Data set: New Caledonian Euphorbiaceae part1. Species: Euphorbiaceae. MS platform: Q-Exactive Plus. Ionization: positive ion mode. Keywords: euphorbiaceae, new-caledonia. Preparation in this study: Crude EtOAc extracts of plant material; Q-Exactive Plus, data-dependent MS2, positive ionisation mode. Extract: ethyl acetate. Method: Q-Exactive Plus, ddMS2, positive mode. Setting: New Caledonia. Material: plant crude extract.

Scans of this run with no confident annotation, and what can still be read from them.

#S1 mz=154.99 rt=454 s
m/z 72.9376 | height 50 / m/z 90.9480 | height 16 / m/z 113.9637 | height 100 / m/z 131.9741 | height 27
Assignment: Reads as inorganic or metal-containing ion.

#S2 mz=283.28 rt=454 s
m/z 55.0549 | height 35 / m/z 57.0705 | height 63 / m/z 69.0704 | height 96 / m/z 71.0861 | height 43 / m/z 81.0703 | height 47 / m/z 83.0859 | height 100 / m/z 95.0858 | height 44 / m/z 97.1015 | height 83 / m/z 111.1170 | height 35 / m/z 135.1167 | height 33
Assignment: By mass alone: 83.0859 C6H11+, 81.0703 C6H9+, 71.0861 C5H11+. No formula scored well. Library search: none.

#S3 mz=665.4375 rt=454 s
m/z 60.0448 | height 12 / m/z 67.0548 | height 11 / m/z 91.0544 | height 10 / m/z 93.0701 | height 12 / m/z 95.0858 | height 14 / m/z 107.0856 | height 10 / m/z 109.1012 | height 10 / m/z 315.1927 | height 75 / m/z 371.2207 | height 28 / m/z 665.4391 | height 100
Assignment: By mass alone: 109.1012 C8H13+, 107.0856 C8H11+, 95.0858 C7H11+, 93.0701 C7H9+, 91.0544 C7H7+, 60.0448 C2H6NO+. No formula scored well. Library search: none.

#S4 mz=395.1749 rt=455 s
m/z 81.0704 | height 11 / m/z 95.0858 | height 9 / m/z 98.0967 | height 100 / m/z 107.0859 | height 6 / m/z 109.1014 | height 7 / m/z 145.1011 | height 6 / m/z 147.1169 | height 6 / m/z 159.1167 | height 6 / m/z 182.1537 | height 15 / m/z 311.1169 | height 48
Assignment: By mass alone: 159.1167 C12H15+, 147.1169 C11H15+, 145.1011 C11H13+, 109.1014 C8H13+, 107.0859 C8H11+, 98.0967 C6H12N+, 95.0858 C7H11+, 81.0704 C6H9+. No formula scored well. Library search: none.

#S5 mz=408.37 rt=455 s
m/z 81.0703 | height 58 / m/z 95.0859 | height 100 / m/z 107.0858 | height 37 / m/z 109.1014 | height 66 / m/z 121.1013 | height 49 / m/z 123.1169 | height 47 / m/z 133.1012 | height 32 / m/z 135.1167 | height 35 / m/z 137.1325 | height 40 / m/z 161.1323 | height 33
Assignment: Ion formula probably C30H47+. The selected precursor is its M+1 isotope peak.

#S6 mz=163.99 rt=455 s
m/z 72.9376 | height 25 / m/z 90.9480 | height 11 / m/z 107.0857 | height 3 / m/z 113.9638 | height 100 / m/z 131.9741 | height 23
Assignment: Reads as inorganic or metal-containing ion.

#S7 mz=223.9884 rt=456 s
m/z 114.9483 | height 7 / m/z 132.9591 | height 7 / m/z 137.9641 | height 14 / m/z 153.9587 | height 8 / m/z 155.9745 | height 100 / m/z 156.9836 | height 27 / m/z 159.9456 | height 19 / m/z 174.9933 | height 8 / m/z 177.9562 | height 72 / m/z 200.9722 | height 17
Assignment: Reads as inorganic or metal-containing ion.

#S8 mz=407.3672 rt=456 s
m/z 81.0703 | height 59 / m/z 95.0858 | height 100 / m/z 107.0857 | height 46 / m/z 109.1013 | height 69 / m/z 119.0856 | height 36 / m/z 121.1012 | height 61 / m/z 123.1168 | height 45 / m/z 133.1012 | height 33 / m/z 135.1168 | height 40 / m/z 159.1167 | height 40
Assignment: By mass alone: 159.1167 C12H15+, 123.1168 C9H15+, 119.0856 C9H11+, 109.1013 C8H13+, 107.0857 C8H11+, 95.0858 C7H11+, 81.0703 C6H9+. No formula scored well. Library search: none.

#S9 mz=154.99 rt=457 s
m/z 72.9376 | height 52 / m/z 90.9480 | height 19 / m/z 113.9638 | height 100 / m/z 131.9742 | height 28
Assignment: Reads as inorganic or metal-containing ion.

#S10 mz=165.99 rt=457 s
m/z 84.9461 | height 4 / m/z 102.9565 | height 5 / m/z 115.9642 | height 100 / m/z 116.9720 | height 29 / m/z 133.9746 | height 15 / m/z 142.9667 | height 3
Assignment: Reads as inorganic or metal-containing ion.

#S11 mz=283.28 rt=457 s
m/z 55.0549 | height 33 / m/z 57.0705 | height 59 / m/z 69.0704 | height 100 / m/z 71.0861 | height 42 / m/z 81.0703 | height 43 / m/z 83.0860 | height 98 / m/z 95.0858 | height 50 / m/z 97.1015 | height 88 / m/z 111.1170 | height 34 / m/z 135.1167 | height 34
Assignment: By mass alone: 83.0860 C6H11+, 81.0703 C6H9+, 71.0861 C5H11+. No formula scored well. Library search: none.

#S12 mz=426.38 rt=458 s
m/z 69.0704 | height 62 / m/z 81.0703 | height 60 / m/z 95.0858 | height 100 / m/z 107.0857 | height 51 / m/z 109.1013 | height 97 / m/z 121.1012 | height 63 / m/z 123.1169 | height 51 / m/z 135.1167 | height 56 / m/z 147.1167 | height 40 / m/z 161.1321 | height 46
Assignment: By mass alone: 147.1167 C11H15+, 123.1169 C9H15+, 109.1013 C8H13+, 107.0857 C8H11+, 95.0858 C7H11+, 81.0703 C6H9+. No formula scored well. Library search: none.

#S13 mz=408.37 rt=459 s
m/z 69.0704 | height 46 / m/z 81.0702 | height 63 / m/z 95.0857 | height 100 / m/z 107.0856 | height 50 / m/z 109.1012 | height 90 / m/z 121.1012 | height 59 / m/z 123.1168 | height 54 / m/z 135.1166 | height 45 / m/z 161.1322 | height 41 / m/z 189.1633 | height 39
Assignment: Ion formula probably C30H47+. The selected precursor is its M+1 isotope peak.

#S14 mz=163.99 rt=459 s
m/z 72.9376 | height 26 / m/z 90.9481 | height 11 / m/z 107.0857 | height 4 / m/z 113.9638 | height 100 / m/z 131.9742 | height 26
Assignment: Reads as inorganic or metal-containing ion.

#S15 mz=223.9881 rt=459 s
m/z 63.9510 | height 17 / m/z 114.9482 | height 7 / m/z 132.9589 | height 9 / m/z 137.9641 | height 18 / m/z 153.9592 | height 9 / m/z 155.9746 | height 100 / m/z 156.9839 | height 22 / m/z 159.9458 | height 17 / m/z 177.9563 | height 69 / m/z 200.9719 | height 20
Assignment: Reads as inorganic or metal-containing ion.
